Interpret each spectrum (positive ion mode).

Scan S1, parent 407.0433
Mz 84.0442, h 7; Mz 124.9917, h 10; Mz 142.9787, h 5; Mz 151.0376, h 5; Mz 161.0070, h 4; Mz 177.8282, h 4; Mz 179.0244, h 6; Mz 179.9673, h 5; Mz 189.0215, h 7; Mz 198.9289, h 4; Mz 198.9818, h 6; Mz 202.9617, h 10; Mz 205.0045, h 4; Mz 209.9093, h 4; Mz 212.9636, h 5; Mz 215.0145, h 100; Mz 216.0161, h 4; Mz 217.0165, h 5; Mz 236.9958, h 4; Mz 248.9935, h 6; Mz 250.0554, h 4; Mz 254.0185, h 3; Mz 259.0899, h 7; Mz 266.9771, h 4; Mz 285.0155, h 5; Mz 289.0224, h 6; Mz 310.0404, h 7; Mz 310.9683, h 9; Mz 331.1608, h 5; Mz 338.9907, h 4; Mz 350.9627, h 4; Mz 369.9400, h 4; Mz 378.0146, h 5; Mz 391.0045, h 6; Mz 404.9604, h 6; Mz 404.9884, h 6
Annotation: Likely Citric acid, O=C(O)CC(O)(CC(=O)O)C(=O)O (C6H8O7, [2M+Na]+). Likely class: Carboxylic acids and derivatives. Another ion of the same compound would help confirm this. Estimated probability 0.83. It comes off at 0.5 min.
Peaks:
- 215.0145 = C6H8NaO7+

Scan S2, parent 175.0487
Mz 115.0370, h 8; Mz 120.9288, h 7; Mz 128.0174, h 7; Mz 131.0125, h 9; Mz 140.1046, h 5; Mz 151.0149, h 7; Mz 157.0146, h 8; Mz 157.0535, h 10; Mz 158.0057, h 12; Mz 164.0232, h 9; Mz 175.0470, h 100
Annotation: The ion is C7H8N2NaO2+. Another ion of the same compound would help confirm this. It comes off at 0.8 min.

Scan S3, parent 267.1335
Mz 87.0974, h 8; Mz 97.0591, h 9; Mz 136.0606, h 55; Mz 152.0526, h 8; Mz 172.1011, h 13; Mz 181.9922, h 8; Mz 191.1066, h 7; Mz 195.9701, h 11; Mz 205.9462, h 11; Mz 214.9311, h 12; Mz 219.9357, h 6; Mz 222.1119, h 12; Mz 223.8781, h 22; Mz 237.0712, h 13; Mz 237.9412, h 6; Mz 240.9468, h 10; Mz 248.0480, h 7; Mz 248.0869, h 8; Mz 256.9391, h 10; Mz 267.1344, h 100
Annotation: Best ion formula, uncertain: C13H19N2O4+. This scan alone may not settle the call. It comes off at 0.8 min.

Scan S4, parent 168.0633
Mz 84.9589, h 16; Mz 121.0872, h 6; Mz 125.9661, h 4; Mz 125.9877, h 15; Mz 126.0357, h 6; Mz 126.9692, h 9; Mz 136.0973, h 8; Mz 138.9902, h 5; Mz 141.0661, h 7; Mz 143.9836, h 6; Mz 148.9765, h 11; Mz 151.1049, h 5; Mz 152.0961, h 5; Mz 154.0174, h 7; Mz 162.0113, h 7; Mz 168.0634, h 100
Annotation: The ion is C6H11NNaO3+. Another ion of the same compound would help confirm this. It comes off at 1.0 min.

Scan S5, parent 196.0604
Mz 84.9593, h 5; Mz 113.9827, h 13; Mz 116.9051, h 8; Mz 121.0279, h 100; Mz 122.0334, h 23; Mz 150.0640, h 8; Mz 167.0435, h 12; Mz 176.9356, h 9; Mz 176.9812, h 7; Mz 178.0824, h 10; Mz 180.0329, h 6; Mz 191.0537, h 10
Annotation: Ion C9H10NO4+, likely [M+H]+ of C9H9NO4; structure open. This scan alone may not settle the call. Estimated probability 0.89. It comes off at 1.7 min.
Peaks:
- 121.0279 = C7H5O2+
- 113.9827 = C3NO4+
Possible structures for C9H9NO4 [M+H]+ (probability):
- salamidacetic acid, NC(=O)c1ccccc1OCC(=O)O: 0.39
- 4-Hydroxyhippuric acid, O=C(O)CNC(=O)c1ccc(O)cc1: 0.05
- none of these: 0.56

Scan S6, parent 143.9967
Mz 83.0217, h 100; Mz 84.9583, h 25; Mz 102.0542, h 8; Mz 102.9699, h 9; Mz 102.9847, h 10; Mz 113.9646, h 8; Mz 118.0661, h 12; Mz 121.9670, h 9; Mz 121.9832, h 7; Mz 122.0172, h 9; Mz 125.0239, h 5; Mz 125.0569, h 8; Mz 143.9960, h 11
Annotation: Formula: undetermined. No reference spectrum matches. It comes off at 2.6 min.

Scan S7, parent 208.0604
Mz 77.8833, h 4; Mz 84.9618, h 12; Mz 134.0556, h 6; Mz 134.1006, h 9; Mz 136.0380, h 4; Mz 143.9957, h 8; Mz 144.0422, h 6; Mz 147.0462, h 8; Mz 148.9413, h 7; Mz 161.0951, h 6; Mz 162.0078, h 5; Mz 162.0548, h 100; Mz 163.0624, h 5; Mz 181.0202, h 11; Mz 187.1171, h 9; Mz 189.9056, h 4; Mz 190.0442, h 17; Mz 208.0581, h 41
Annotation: Ion C10H10NO4+, likely [M+H]+ of C10H9NO4; structure open. This scan alone may not settle the call. Estimated probability 0.81. It comes off at 3.0 min.
Peaks:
- 208.0581 = C10H10NO4+ (precursor)
- 162.0548 = C9H8NO2+
- 136.0380 = C7H6NO2+

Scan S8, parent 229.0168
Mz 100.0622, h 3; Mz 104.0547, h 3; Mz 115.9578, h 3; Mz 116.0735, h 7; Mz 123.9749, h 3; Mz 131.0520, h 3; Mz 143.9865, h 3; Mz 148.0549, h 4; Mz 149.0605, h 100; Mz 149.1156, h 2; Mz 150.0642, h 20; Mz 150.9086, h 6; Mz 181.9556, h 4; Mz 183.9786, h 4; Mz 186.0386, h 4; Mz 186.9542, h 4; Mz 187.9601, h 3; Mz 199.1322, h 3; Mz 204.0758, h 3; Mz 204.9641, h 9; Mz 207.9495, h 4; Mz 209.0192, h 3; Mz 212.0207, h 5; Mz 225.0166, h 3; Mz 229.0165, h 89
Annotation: Tentatively 3-(3-Hydroxyphenyl)propionic acid sulfate, O=C(O)CCc1cccc(OS(=O)(=O)O)c1 or a related isomer (C9H10O6S, [M+H-H2O]+). Another ion of the same compound would help confirm this. Estimated probability 0.52. It comes off at 3.0 min.
Peaks:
- 229.0165 = C9H9O5S+ (precursor)
- 149.0605 = C9H9O2+

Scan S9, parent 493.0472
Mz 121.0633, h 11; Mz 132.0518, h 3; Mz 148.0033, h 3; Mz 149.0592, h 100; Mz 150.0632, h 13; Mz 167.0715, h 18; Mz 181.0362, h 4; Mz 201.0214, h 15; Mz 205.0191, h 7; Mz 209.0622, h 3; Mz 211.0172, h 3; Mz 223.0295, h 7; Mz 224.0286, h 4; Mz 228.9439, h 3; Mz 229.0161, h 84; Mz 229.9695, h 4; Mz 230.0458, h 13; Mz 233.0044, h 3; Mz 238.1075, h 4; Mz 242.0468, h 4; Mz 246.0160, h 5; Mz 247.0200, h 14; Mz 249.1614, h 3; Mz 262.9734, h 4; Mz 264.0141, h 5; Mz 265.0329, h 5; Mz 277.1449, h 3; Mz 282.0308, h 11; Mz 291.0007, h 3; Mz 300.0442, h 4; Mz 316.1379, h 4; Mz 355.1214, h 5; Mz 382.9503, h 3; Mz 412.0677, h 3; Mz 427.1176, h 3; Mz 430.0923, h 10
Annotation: Best ion formula, uncertain: C18H21O12S2+. Estimated probability 0.81. It comes off at 3.1 min.
Peaks:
- 229.0161 = C9H9O5S+
- 205.0191 = C3H9O10+
- 201.0214 = C8H9O4S+
- 167.0715 = C9H11O3+
- 149.0592 = C9H9O2+

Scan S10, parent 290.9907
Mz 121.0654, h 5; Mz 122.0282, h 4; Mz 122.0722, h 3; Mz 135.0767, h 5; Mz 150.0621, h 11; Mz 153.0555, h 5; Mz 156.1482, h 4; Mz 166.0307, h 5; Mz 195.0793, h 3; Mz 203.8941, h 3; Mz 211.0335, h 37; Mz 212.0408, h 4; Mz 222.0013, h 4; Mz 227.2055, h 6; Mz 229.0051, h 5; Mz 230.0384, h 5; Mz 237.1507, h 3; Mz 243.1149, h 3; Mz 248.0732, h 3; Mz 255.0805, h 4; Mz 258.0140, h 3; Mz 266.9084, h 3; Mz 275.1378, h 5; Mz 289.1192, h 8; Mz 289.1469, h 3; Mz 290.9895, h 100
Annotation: Neutral losses: SO3 to 211.0335. Formula: undetermined. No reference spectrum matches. It comes off at 3.1 min.

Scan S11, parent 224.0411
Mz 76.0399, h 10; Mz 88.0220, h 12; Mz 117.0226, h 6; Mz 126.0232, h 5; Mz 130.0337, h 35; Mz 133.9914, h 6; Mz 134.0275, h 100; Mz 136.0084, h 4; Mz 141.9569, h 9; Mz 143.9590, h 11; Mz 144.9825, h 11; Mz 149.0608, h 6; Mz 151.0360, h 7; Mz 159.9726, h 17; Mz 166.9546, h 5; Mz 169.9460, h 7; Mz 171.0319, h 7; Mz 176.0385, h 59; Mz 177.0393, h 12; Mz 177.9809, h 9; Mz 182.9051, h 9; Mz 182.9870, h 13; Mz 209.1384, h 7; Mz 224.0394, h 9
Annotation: Best ion formula, uncertain: C7H14NO3S2+. Estimated probability 0.79. It comes off at 3.2 min.
Peaks:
- 224.0394 = C7H14NO3S2+ (precursor)
- 176.0385 = C6H10NO3S+
- 134.0275 = C4H8NO2S+
- 133.9914 = C3H4NO3S+
- 126.0232 = C2H8NO3S+
- 88.0220 = C3H6NS+
- 76.0399 = C2H6NO2+

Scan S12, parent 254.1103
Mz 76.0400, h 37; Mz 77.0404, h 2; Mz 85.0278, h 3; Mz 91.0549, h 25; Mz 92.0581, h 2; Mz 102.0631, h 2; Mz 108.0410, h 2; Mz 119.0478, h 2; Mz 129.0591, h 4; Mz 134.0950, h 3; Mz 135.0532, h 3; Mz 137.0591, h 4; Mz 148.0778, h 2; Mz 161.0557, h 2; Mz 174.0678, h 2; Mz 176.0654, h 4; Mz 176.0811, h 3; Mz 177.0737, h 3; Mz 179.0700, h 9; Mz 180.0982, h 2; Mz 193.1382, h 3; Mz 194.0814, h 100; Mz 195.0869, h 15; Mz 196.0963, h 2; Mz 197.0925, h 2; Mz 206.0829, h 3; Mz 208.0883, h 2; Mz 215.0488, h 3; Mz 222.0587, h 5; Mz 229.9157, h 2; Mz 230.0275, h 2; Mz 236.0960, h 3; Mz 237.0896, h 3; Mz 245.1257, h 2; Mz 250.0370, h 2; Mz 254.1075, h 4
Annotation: Formula: undetermined. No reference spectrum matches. It comes off at 3.2 min.

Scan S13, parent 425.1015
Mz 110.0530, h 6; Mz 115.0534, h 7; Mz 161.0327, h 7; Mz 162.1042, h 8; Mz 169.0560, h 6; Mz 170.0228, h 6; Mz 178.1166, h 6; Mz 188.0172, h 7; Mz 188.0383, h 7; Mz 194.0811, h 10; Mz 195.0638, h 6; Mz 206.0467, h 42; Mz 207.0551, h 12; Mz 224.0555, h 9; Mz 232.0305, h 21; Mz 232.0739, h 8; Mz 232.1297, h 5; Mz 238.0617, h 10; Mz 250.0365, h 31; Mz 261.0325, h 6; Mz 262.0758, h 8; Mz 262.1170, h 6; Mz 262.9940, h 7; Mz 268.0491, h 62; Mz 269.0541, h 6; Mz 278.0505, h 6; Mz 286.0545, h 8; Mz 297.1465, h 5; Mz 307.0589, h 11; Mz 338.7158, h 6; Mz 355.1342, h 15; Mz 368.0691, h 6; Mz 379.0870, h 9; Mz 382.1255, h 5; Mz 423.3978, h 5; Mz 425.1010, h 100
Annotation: Tentative formulas, best first: C18H21N2O8S+ (score 0.24, explains 95%). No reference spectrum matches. It comes off at 3.3 min.

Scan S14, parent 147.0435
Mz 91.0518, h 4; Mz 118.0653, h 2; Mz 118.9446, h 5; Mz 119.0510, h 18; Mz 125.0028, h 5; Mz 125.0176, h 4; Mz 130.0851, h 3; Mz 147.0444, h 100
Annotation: Best ion formula, uncertain: C9H7O2+. Possibly formed in the source. It comes off at 3.3 min.

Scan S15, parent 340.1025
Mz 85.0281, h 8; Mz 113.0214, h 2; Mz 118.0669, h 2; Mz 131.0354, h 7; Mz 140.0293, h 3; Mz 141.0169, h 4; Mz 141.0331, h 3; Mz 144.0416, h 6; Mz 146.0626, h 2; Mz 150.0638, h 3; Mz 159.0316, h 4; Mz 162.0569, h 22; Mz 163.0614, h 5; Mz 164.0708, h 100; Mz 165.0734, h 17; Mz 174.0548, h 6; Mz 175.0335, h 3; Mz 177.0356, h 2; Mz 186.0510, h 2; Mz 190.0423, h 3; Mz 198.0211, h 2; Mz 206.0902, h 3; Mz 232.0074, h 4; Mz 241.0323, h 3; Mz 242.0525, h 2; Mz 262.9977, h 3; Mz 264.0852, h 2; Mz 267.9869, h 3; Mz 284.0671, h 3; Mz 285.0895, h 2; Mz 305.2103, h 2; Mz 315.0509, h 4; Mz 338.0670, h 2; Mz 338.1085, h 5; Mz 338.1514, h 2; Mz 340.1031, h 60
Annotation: Ion C15H18NO8+, likely [M+H]+ of C15H17NO8; structure open. Estimated probability 0.82. It comes off at 3.5 min.
Peaks:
- 340.1031 = C15H18NO8+ (precursor)
- 174.0548 = C10H8NO2+
- 164.0708 = C9H10NO2+
- 85.0281 = C4H5O2+
Possible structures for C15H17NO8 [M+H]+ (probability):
- C=CC(=O)Nc1ccc(OC2OC(C(=O)O)C(O)C(O)C2O)cc1: 0.14
- none of these: 0.86

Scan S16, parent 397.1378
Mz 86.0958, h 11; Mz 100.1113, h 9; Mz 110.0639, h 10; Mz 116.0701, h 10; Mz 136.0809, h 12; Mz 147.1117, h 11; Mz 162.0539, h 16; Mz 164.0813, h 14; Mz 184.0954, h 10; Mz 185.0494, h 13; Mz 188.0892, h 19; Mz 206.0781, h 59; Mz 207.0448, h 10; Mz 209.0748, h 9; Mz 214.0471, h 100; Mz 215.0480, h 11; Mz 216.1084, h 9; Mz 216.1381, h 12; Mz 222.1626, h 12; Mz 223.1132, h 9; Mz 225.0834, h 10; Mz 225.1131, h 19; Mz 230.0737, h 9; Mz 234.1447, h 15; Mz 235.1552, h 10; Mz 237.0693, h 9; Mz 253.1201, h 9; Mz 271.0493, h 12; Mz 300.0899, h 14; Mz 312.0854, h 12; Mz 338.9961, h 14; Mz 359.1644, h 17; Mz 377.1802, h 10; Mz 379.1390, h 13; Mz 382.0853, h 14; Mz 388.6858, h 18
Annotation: Formula: undetermined. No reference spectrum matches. It comes off at 3.5 min.

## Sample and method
Species: Mus musculus
MS platform: Bruker impact HD (Q-TOF)
Preparation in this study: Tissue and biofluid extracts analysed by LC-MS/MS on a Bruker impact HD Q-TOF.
Material: urine
Time: embryonic day 17.5
Treatment: poly(I:C) (maternal immune stimulation)
Study: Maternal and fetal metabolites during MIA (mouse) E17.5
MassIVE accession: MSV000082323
